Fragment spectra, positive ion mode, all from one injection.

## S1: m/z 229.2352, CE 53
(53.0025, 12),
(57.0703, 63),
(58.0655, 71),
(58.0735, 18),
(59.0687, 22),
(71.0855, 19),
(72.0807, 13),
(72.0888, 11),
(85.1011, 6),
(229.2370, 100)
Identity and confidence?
Ion C14H30NO+, likely [M+H]+ of C14H29NO; structure open. The selected precursor is its M+1 isotope peak. Confidence 0.77. The spectrum may be mixed. Eluted at 3.7 min.

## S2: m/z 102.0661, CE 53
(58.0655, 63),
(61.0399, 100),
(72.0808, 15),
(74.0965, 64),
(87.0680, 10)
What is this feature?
Ion formula C3H8N3O+; adduct and structure open. The spectrum may be mixed. Eluted at 5.7 min.

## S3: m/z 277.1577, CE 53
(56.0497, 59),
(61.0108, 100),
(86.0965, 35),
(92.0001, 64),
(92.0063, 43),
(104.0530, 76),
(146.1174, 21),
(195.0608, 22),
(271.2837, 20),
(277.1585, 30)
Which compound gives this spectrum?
Tentative composition C12H25N2O3S+. This spectrum alone may not be enough to confirm it. Confidence 0.78. Eluted at 5.8 min.
Peak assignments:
- m/z 56.0497 C3H6N+
- m/z 61.0108 C2H5S+
- m/z 86.0965 C5H12N+
- m/z 104.0530 C4H10NS+
- m/z 146.1174 C7H16NO2+
- m/z 277.1585 C12H25N2O3S+ precursor

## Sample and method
Organism: Mus musculus
Acquired on: Thermo Q Exactive Orbitrap
Treatment: vehicle (saline)
Material: duodenum intestinal content
Time: 4 h after injection
This injection: sample source: Intestinal content; chromatography: HILIC; Merck SeQuant ZIC-HILIC (150 x 2.1 mm, 5 µm)
Project: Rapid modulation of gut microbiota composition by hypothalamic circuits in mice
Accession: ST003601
